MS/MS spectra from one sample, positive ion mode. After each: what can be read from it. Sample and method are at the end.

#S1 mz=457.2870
major, above 25% of base peak at m/z 401.2246 [C24H34O3P+],345.1620 [C20H26O3P+].
moderate, 5-25% at m/z 289.0989 [C16H18O3P+],457.2867 [C28H42O3P+ precursor].
Annotation?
Likely formula C28H41O3P ([M+H]+, ion C28H42O3P+). Elutes at 419 s.
Structure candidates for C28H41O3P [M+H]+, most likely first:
CC(C)(C)c1cc(C(C)(C)C)c2op(O)oc3c(C(C)(C)C)cc(C(C)(C)C)cc3c2c1, p=27%
something else, p=73%

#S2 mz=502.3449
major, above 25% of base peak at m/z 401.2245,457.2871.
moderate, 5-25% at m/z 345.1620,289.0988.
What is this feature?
Ranked ion formulas (unconfirmed): C30H49NO3P+, score 0.14. Mass differences fit C2H7N to 457.2871. Elutes at 419 s.

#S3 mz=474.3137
major, above 25% of base peak at m/z 401.2244 [C24H34O3P+],457.2872 [C28H42O3P+],345.1621 [C20H26O3P+].
moderate, 5-25% at m/z 289.1009.
minor, below 5% at m/z 119.0857,135.1171,257.0845,95.0854.
Identity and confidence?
Ion formula probably C28H45NO3P+. A better scan would help confirm this. Elutes at 419 s.

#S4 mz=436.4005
major, above 25% of base peak at m/z 89.0599,133.0861,419.3743 [C24H51O5+],195.1228 [C8H19O5+].
moderate, 5-25% at m/z 85.1014 [C6H13+],177.1123,151.0969 [C6H15O4+],391.2998,107.0704 [C4H11O3+].
minor, below 5% at m/z 95.0854,83.0859,97.1013,401.3440,81.0702.
Annotation?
[M+NH4]+ of C24H50O5; probably 2-[2-[2-(2-hexadecoxyethoxy)ethoxy]ethoxy]ethanol, CCCCCCCCCCCCCCCCOCCOCCOCCOCCO or a near isomer. Class: Organooxygen compounds. Elutes at 421 s.
Structure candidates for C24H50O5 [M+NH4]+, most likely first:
2-[2-[2-(2-hexadecoxyethoxy)ethoxy]ethoxy]ethanol, CCCCCCCCCCCCCCCCOCCOCCOCCOCCO, p=73%
something else, p=27%

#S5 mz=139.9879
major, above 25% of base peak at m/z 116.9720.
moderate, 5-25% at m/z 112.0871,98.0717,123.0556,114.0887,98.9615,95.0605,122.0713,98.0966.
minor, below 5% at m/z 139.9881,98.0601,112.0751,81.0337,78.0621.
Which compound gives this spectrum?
Not annotated. Elutes at 427 s.

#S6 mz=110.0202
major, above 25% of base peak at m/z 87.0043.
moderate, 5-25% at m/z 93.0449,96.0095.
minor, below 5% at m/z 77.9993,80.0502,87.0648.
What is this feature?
Probably not a sample metabolite as such: magnesium adduct ion, MgC2H4N3O+. Elutes at 427 s.

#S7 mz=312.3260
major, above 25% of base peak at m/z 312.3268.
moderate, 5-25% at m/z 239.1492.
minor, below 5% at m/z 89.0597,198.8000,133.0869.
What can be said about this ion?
Ion formula probably C20H42NO+. A better scan would help confirm this. Elutes at 429 s.

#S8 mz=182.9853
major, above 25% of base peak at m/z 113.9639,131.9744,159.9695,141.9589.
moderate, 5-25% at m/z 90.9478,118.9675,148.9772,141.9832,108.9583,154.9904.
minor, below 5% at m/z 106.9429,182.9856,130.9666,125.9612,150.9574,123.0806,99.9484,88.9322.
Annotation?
Likely inorganic or metal-containing ion. Elutes at 433 s.

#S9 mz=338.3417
major, above 25% of base peak at m/z 338.3420 [C22H44NO+ precursor],83.0858 [C6H11+],97.1014 [C7H13+],321.3156 [C22H41O+],135.1169 [C10H15+],303.3046 [C22H39+],95.0857 [C7H11+],81.0701 [C6H9+].
moderate, 5-25% at m/z 111.1171 [C8H15+],109.1013 [C8H13+],121.1013 [C9H13+],114.0914 [C6H12NO+],149.1328 [C11H17+],100.0758 [C5H10NO+],97.0649 [C6H9O+],111.0806 [C7H11O+],107.0859 [C8H11+],128.1072 [C7H14NO+],85.1014 [C6H13+],163.1485 [C12H19+],123.1172 [C9H15+],93.0701 [C7H9+],125.0963 [C8H13O+],139.1117 [C9H15O+],125.1325 [C9H17+],142.1228 [C8H16NO+],177.1640 [C13H21+],153.1276 [C10H17O+],137.1328 [C10H17+],86.0602 [C4H8NO+].
minor, below 5% at m/z 156.1387 [C9H18NO+],170.1542 [C10H20NO+],79.0544 [C6H7+],219.2109,212.2016 [C13H26NO+],240.2336 [C15H30NO+].
Identity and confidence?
Likely formula C22H43NO ([M+H]+, ion C22H44NO+). Elutes at 438 s.

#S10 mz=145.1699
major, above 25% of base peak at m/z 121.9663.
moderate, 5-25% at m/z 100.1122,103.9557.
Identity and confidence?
Ion formula probably C8H21N2+. Some main peaks are unassigned, so the spectrum may be mixed. Elutes at 439 s.

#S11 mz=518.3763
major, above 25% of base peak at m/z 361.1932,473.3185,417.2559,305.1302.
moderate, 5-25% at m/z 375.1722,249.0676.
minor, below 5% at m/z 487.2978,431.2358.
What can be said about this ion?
Ranked ion formulas (unconfirmed): C31H53NO3P+, score 0.12. Mass differences fit C2H7N to 473.3185. Elutes at 440 s.

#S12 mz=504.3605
major, above 25% of base peak at m/z 347.1777 [C20H28O3P+],403.2404 [C24H36O3P+],291.1143 [C16H20O3P+],375.1733,459.3035 [C28H44O3P+].
moderate, 5-25% at m/z 235.0520 [C12H12O3P+],431.2336,487.2984,319.1112.
minor, below 5% at m/z 504.3596 [C30H51NO3P+ precursor],263.0469,134.0283.
Annotation?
[M+NH4]+ of C30H47O3P; best candidate, uncertain: bis(2,4-ditert-butylphenyl) ethyl phosphite, CCOP(Oc1ccc(C(C)(C)C)cc1C(C)(C)C)Oc1ccc(C(C)(C)C)cc1C(C)(C)C. Elutes at 442 s.
Structure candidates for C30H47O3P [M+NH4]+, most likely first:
bis(2,4-ditert-butylphenyl) ethyl phosphite, CCOP(Oc1ccc(C(C)(C)C)cc1C(C)(C)C)Oc1ccc(C(C)(C)C)cc1C(C)(C)C, p=62%
something else, p=38%

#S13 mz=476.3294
major, above 25% of base peak at m/z 347.1777 [C20H28O3P+],291.1146 [C16H20O3P+],403.2403 [C24H36O3P+].
moderate, 5-25% at m/z 235.0522 [C12H12O3P+],459.3021 [C28H44O3P+].
Identity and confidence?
[M+NH4]+ of C28H43O3P; best candidate, uncertain: bis(2,4-ditert-butylphenyl) hydrogen phosphite, CC(C)(C)c1ccc(OP(O)Oc2ccc(C(C)(C)C)cc2C(C)(C)C)c(C(C)(C)C)c1. Class: Benzene and substituted derivatives. Elutes at 443 s.
Structure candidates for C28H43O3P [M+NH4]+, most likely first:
bis(2,4-ditert-butylphenyl) hydrogen phosphite, CC(C)(C)c1ccc(OP(O)Oc2ccc(C(C)(C)C)cc2C(C)(C)C)c(C(C)(C)C)c1, p=57%
something else, p=43%

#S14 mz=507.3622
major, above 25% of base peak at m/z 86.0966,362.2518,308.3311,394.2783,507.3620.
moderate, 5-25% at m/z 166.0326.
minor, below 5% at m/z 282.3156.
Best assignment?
Ranked ion formulas (unconfirmed): C29H51N2O3S+, score 0.36. By mass alone: 86.0966 C5H12N+. Elutes at 444 s.

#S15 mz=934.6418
major, above 25% of base peak at m/z 415.1757 [C23H27O7+],471.2383 [C27H35O7+],163.1121 [C11H15O+],527.3011 [C31H43O7+],219.1748 [C15H23O+ (piece *Cc1cc(C(C)(C)C)c(O)c(C(C)(C)C)c1)],83.0494 [C5H7O+],107.0493 [C7H7O+ hydroxybenzyl].
moderate, 5-25% at m/z 581.2419 [C32H37O10+],563.2295,149.0597 [C9H9O2+],637.3032 [C36H45O10+],675.3553,731.4166,619.2946,583.3608,205.1231 [C13H17O2+],159.0805 [C11H11O+].
minor, below 5% at m/z 639.4243 [C39H59O7+],267.1223,693.3658,309.1342,365.1970,147.0810,156.9356,235.8636,219.1031,272.0169,383.1607,312.2021.
Annotation?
Likely CC(C)(C)c1cc(CCC(=O)OCC(CO)(COC(=O)CCc2cc(C(C)(C)C)c(O)c(C(C)(C)C)c2)COC(=O)CCc2cc(C(C)(C)C)c(O)c(C(C)(C)C)c2)cc(C(C)(C)C)c1O (C56H84O10, [M+NH4]+). Class: Benzene and substituted derivatives. Elutes at 450 s.
Structure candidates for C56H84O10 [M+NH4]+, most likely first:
CC(C)(C)c1cc(CCC(=O)OCC(CO)(COC(=O)CCc2cc(C(C)(C)C)c(O)c(C(C)(C)C)c2)COC(=O)CCc2cc(C(C)(C)C)c(O)c(C(C)(C)C)c2)cc(C(C)(C)C)c1O, p=75%
something else, p=25%

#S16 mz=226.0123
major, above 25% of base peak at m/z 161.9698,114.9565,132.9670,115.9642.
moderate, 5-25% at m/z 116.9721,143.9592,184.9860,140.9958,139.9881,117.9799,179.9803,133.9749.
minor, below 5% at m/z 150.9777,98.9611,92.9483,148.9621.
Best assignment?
Likely inorganic or metal-containing ion. Elutes at 461 s.

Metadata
Organism or sample type: Homo sapiens
Instrument: Q Exactive
Clinical group: no disease reported
Material: tooth powder
Extract: methanol-water (1:1)
Method: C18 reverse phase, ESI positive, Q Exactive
Title: phase2 1000 teeth
Tags: Teeth, Stains
